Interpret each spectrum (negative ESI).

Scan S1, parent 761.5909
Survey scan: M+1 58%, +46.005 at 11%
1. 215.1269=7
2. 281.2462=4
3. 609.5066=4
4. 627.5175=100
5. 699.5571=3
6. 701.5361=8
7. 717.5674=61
Tentative composition C46H81O8-. Retention time: 482 s. CE 35.
Fragment ions: m/z 717.5674 C44H77O7- (C2H4O lost); m/z 701.5361 C43H73O7- (C3H8O lost); m/z 215.1269 C11H19O4-

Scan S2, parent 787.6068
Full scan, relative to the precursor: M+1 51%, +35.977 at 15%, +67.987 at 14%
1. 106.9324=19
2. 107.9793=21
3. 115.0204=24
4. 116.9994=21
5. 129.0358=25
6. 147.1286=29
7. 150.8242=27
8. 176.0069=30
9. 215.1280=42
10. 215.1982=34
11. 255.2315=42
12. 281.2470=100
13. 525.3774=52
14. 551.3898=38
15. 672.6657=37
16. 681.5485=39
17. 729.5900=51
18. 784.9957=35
Tentative composition C48H83O8-. A better scan would help confirm this. Retention time: 482 s. CE 35.

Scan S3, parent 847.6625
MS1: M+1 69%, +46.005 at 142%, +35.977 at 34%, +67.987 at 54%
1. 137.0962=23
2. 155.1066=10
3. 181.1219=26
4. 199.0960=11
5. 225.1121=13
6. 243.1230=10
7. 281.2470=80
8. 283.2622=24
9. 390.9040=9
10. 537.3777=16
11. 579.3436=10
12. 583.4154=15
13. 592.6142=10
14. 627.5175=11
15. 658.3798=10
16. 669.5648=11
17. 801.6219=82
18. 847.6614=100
Tentative composition C51H91O9-. Retention time: 484 s. CE 35.
Fragment ions: m/z 847.6614 precursor; m/z 801.6219 C49H85O8- (C2H6O lost); m/z 669.5648 C40H77O7-; m/z 627.5175 C37H71O7-; m/z 583.4154 C33H59O8-; m/z 537.3777 C31H53O7-; m/z 283.2622 C18H35O2-; m/z 281.2470 C18H33O2-; m/z 243.1230 C12H19O5-; m/z 225.1121 C12H17O4-; m/z 199.0960 C10H15O4-; m/z 181.1219 C11H17O2-; m/z 155.1066 C9H15O2-; m/z 137.0962 C9H13O-

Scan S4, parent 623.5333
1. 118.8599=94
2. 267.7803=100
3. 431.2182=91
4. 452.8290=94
Reads as inorganic or metal-containing ion. Estimated probability 0.65. Retention time: 484 s. CE 35.

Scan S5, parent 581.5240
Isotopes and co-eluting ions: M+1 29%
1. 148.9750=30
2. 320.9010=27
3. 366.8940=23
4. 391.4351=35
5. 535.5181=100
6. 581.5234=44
Tentative composition C35H69N2O4-. Retention time: 485 s. CE 35.

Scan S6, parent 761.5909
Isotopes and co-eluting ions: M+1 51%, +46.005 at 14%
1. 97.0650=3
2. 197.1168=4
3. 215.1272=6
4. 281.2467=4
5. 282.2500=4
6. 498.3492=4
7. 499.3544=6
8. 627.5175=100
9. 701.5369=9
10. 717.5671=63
Tentative composition C46H81O8-. Retention time: 485 s. CE 35.
Fragment ions: m/z 717.5671 C44H77O7- (C2H4O lost); m/z 701.5369 C43H73O7- (C3H8O lost); m/z 281.2467 C18H33O2-; m/z 215.1272 C11H19O4-

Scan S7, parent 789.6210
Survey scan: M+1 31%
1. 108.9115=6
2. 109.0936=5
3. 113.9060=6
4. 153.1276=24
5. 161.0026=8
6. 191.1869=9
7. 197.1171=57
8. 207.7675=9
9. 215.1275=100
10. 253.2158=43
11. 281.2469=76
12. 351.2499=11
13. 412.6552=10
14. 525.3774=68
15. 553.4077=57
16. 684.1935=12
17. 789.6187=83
Tentative composition C48H85O8-. Retention time: 485 s. CE 35.
Fragment ions: m/z 789.6187 precursor; m/z 553.4077 C32H57O7-; m/z 525.3774 C30H53O7-; m/z 351.2499 C21H35O4-; m/z 281.2469 C18H33O2-; m/z 253.2158 C16H29O2-; m/z 215.1275 C11H19O4-; m/z 197.1171 C11H17O3-; m/z 153.1276 C10H17O-

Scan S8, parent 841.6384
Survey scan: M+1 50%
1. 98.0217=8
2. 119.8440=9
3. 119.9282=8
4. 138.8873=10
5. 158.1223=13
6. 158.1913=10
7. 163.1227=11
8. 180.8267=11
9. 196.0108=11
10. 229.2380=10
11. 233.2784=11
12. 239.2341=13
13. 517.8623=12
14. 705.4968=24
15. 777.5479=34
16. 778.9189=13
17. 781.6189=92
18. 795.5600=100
Composition C47H90N2O8P-; not identified further. A better scan would help confirm this. Some main peaks are unassigned, so the spectrum may be mixed. Retention time: 486 s. CE 35.

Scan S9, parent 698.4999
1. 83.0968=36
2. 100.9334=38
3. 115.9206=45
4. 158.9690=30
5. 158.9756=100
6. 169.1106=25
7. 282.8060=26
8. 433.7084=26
Reads as inorganic or metal-containing ion. Estimated probability 0.65. Retention time: 486 s. CE 35.

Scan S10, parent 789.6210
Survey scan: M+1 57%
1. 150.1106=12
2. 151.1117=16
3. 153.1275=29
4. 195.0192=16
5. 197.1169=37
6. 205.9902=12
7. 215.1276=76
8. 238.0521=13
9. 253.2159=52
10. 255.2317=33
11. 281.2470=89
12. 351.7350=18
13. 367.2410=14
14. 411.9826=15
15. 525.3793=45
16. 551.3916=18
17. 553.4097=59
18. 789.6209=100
Tentative composition C48H85O8-. Retention time: 488 s. CE 35.
Fragment ions: m/z 789.6209 precursor; m/z 553.4097 C32H57O7-; m/z 551.3916 C32H55O7-; m/z 525.3793 C30H53O7-; m/z 367.2410 C28H31-; m/z 281.2470 C18H33O2-; m/z 255.2317 C16H31O2-; m/z 253.2159 C16H29O2-; m/z 215.1276 C11H19O4-; m/z 197.1169 C11H17O3-; m/z 153.1275 C10H17O-; m/z 151.1117 C10H15O-

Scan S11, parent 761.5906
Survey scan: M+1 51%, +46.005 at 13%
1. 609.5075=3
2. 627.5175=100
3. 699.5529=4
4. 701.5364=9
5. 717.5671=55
Tentative composition C46H81O8-. Retention time: 488 s. CE 35.
Fragment ions: m/z 717.5671 C44H77O7- (C2H4O lost); m/z 701.5364 C43H73O7- (C3H8O lost)

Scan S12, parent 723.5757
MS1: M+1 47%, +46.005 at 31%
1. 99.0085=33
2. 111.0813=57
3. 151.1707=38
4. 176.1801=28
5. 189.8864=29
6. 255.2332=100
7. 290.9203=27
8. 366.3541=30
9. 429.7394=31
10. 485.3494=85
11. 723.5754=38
Likely formula C43H80O8 ([M-H]-, ion C43H79O8-). A better scan would help confirm this. Estimated probability 0.93. Retention time: 489 s. CE 35.
Fragment ions: m/z 723.5754 precursor; m/z 485.3494 C27H49O7-; m/z 255.2332 C16H31O2-; m/z 111.0813 C7H11O-; m/z 99.0085 C4H3O3-

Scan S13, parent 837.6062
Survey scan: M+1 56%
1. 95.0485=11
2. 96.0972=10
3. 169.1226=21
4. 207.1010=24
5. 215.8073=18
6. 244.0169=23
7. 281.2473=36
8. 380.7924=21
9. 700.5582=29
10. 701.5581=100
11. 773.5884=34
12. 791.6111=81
Tentative composition C45H87N2NaO8P-. This ion alone may not settle the call. Estimated probability 0.64. Retention time: 489 s. CE 35.
Fragment ions: m/z 169.1226 C10H17O2-

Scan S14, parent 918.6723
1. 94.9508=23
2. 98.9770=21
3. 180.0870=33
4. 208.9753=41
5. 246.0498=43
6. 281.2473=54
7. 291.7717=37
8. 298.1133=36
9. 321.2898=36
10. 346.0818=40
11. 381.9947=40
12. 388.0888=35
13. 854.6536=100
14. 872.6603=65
Mass differences fit CH2O2 to 872.6603, CH2O2 + H2O to 854.6536. No confident formula. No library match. Retention time: 490 s. CE 35.

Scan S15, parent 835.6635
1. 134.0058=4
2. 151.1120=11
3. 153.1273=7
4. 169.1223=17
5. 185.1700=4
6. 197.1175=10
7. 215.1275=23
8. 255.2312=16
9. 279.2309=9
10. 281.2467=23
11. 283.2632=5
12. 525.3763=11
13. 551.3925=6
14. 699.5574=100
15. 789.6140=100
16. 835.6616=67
Tentative composition C50H91O9-. A better scan would help confirm this. Some main peaks are unassigned, so the spectrum may be mixed. The spectrum may be mixed. Retention time: 490 s. CE 35.

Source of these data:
Species: Homo sapiens
MS platform: Obitrap ID-X Tribrid
This injection: time: 2-10 days (fresh, pre-placement); method: HILIC, negative ESI, metabolomics; decomposition stage: Fresh; material: tibial bone; clinical group: deceased body donor
Study: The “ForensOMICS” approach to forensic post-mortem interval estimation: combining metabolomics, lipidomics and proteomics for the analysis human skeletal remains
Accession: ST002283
